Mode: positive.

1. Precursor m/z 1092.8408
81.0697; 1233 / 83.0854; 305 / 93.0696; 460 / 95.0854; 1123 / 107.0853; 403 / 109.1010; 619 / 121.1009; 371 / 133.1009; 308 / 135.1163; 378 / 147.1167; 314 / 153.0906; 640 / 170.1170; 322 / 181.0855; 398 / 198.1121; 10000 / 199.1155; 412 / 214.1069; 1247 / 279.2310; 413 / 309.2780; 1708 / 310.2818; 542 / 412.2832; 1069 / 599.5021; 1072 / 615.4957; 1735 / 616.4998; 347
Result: Small ions: 109.1010 C8H13+, 95.0854 C7H11+, 81.0697 C6H9+. Eluted at 11.2 min.

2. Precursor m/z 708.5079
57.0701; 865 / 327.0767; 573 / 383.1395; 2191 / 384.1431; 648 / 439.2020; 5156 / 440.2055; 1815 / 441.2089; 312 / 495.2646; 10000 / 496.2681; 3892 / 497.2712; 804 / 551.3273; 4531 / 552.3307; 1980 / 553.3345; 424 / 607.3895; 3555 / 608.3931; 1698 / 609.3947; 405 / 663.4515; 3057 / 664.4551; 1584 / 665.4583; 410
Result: Mass differences fit C2H7N to 663.4515. Small ions: 57.0701 C4H9+. Eluted at 11.2 min.

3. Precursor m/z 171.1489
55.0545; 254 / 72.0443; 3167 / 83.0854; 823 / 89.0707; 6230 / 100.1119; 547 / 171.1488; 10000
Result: Likely formula C9H18N2O ([M+H]+, ion C9H19N2O+). Eluted at 11.2 min.
Chance of each structure for C9H18N2O [M+H]+: 0.28 3-Cyclohexyl-1,1-dimethylurea, CN(C)C(=O)NC1CCCCC1; 0.72 other
Peak assignments: 55.0545 C4H7+; 72.0443 C3H6NO+; 83.0854 C6H11+; 89.0707 C3H9N2O+; 100.1119 C6H14N+; 171.1488 C9H19N2O+ precursor

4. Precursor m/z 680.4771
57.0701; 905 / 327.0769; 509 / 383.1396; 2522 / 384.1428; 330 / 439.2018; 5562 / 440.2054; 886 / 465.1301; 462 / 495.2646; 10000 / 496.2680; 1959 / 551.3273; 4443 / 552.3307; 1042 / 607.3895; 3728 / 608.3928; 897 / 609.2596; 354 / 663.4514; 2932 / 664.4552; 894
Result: Likely Tris(2,4-di-tert-butylphenyl)phosphate, CC(C)(C)c1ccc(OP(=O)(Oc2ccc(C(C)(C)C)cc2C(C)(C)C)Oc2ccc(C(C)(C)C)cc2C(C)(C)C)c(C(C)(C)C)c1 (C42H63O4P, [M+NH4]+). Likely class: Organic phosphoric acids and derivatives. Eluted at 11.2 min.
Chance of each structure for C42H63O4P [M+NH4]+: 0.86 Tris(2,4-di-tert-butylphenyl)phosphate, CC(C)(C)c1ccc(OP(=O)(Oc2ccc(C(C)(C)C)cc2C(C)(C)C)Oc2ccc(C(C)(C)C)cc2C(C)(C)C)c(C(C)(C)C)c1; 0.14 other
Peak assignments: 57.0701 C4H9+; 327.0769 C18H16O4P+; 383.1396 C22H24O4P+; 439.2018 C26H32O4P+; 495.2646 C30H40O4P+; 551.3273 C34H48O4P+; 607.3895 C38H56O4P+; 663.4514 C42H64O4P+

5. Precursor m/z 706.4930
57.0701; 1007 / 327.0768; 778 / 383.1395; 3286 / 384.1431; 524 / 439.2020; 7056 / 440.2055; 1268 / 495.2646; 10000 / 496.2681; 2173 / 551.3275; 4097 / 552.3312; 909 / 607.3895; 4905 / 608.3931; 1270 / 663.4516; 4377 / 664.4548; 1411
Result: Ranked ion formulas (unconfirmed): C46H64N3O3+, score 0.33. Small ions: 57.0701 C4H9+. Eluted at 11.3 min.

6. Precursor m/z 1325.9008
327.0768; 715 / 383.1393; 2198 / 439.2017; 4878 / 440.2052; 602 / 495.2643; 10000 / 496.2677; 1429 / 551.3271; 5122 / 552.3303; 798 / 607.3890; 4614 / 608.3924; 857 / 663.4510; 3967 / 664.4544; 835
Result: Likely Tris(2,4-di-tert-butylphenyl)phosphate, CC(C)(C)c1ccc(OP(=O)(Oc2ccc(C(C)(C)C)cc2C(C)(C)C)Oc2ccc(C(C)(C)C)cc2C(C)(C)C)c(C(C)(C)C)c1 (C42H63O4P, [2M+H]+). Likely class: Organic phosphoric acids and derivatives. Another ion of the same compound would help confirm this. Eluted at 11.3 min.
Peak assignments: 327.0768 C18H16O4P+; 383.1393 C22H24O4P+; 439.2017 C26H32O4P+

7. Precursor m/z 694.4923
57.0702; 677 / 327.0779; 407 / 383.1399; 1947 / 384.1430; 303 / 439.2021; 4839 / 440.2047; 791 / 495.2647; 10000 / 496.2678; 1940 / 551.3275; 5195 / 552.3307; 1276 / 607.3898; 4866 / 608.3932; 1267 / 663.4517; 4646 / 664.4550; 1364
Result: Mass differences fit CH5N to 663.4517. Small ions: 57.0702 C4H9+. Eluted at 11.3 min.

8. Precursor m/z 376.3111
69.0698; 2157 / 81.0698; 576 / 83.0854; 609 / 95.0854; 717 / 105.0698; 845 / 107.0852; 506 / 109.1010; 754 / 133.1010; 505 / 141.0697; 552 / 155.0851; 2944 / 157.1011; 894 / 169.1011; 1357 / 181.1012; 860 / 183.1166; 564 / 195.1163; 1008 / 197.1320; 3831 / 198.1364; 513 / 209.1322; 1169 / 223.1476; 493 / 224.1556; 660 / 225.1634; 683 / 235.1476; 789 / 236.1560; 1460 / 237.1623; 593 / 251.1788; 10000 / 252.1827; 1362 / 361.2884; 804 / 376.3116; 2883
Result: Small ions: 169.1011 C13H13+, 157.1011 C12H13+, 155.0851 C12H11+, 141.0697 C11H9+, 133.1010 C10H13+, 109.1010 C8H13+, 107.0852 C8H11+, 105.0698 C8H9+, 95.0854 C7H11+, 83.0854 C6H11+, 81.0698 C6H9+, 69.0698 C5H9+. Eluted at 11.3 min.

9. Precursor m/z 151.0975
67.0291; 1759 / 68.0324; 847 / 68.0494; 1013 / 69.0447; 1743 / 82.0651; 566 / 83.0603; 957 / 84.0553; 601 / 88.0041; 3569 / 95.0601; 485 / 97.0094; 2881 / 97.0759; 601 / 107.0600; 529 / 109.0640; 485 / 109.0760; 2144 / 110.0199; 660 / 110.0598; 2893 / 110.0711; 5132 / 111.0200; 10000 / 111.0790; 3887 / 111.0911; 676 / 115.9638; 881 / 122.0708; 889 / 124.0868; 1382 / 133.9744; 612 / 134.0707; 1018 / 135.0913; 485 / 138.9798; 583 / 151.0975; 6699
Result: Best ion formula, uncertain: C7H11N4+. Eluted at 11.4 min.

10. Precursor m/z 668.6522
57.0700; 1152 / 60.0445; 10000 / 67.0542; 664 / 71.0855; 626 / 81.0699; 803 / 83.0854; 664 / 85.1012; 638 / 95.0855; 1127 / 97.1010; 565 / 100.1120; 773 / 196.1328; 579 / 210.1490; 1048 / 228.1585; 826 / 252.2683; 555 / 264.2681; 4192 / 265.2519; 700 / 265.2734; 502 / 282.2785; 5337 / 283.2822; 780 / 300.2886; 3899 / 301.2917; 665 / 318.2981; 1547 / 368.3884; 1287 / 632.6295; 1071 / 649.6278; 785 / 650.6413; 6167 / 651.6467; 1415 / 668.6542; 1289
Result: Probably Cer 42:0;O3, C42H85NO4, as [M+H]+. Eluted at 11.4 min.
Peak assignments: 57.0700 C4H9+; 60.0445 C2H6NO+; 67.0542 C5H7+; 71.0855 C5H11+; 81.0699 C6H9+; 83.0854 C6H11+; 85.1012 C6H13+; 95.0855 C7H11+; 97.1010 C7H13+; 100.1120 C6H14N+; 196.1328 C11H18NO2+; 210.1490 C12H20NO2+; 228.1585 C12H22NO3+; 252.2683 C17H34N+; 264.2681 C18H34N+; 265.2519 C18H33O+; 282.2785 C18H36NO+; 300.2886 C18H38NO2+; 368.3884 C24H50NO+; 650.6413 C42H84NO3+; 668.6542 C42H86NO4+ precursor

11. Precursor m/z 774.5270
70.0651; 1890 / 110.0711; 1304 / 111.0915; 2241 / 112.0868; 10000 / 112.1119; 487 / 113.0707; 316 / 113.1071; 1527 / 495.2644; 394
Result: Small ions: 113.1071 C6H13N2+, 112.0868 C5H10N3+, 111.0915 C6H11N2+, 110.0711 C5H8N3+, 70.0651 C4H8N+. Eluted at 11.4 min.

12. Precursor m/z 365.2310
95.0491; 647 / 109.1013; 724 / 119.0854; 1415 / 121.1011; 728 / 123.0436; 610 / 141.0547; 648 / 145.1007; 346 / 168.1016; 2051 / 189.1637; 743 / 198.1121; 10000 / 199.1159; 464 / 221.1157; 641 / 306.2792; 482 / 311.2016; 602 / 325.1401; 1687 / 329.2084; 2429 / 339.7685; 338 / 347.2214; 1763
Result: Likely formula C21H32O5 ([M+H]+, ion C21H33O5+). Some main peaks are unassigned, so the spectrum may be mixed. Eluted at 11.4 min.

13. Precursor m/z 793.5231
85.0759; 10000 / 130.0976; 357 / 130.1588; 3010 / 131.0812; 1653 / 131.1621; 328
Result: Small ions: 131.0812 C5H11N2O2+, 130.1588 C8H20N+, 85.0759 C4H9N2+. Eluted at 11.4 min.

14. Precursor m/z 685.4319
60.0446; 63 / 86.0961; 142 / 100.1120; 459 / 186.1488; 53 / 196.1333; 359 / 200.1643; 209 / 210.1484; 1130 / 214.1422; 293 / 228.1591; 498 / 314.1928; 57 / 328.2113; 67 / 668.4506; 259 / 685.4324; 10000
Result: Small ions: 100.1120 C6H14N+, 86.0961 C5H12N+, 60.0446 C2H6NO+. Eluted at 11.4 min.

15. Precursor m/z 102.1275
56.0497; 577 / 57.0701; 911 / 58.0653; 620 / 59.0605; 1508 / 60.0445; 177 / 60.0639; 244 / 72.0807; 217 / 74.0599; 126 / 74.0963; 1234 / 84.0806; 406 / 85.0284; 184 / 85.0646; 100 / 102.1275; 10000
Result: Ion formula C6H16N+; adduct and structure open. Eluted at 11.4 min.

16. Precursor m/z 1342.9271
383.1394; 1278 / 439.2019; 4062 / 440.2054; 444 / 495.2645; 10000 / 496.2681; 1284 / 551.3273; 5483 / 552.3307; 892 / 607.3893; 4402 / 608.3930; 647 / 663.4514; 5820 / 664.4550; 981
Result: Best ion formula, uncertain: C84H130NO8P2+. Another ion of the same compound would help confirm this. Eluted at 11.5 min.

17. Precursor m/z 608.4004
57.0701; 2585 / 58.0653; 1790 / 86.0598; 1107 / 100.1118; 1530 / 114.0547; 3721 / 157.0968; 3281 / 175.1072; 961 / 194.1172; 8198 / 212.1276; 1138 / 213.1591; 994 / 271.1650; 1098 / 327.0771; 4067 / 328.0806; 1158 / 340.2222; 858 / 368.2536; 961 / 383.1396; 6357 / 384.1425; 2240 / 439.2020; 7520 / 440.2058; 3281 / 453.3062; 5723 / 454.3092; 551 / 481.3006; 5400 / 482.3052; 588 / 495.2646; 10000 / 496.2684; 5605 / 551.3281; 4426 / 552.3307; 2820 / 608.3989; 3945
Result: Ion formula C31H54N5O7+; adduct and structure open. Eluted at 11.5 min.

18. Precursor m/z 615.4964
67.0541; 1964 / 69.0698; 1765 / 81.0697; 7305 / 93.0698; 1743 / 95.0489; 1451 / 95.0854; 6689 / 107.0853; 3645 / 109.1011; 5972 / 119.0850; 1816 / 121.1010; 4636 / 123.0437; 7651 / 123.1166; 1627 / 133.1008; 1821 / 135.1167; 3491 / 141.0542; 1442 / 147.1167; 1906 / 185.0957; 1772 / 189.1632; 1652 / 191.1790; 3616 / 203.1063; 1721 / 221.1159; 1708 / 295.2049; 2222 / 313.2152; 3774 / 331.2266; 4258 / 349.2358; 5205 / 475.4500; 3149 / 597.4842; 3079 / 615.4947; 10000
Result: Likely formula C39H66O5 ([M+H]+, ion C39H67O5+). A better scan would help confirm this. Eluted at 11.5 min.
Peak assignments: 67.0541 C5H7+; 69.0698 C5H9+; 81.0697 C6H9+; 93.0698 C7H9+; 95.0489 C6H7O+; 95.0854 C7H11+; 107.0853 C8H11+; 109.1011 C8H13+; 119.0850 C9H11+; 121.1010 C9H13+; 123.0437 C7H7O2+; 123.1166 C9H15+; 133.1008 C10H13+; 135.1167 C10H15+; 141.0542 C7H9O3+; 147.1167 C11H15+; 185.0957 C13H13O+; 189.1632 C14H21+; 191.1790 C14H23+; 203.1063 C13H15O2+; 221.1159 C13H17O3+; 295.2049 C21H27O+; 313.2152 C21H29O2+; 331.2266 C21H31O3+; 349.2358 C21H33O4+; 475.4500 C32H59O2+; 615.4947 C39H67O5+ precursor

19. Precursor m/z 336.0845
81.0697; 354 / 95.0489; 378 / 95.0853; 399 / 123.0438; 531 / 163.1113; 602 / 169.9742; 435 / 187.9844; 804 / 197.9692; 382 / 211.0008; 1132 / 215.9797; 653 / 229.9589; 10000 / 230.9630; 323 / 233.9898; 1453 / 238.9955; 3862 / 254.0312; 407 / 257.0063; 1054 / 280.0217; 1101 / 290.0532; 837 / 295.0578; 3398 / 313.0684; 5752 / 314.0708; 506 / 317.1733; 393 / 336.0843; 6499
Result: Mass differences fit C4H8 to 280.0217. Small ions: 123.0438 C7H7O2+. Eluted at 11.6 min.

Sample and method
Sample origin: Alternaria
Mass spectrometer: Q Exactive
Extract: ethyl acetate
Time: 3 weeks
Material: fungal culture extract
Method: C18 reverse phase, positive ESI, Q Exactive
Study: Chemical and Genetic Fungal Diversity
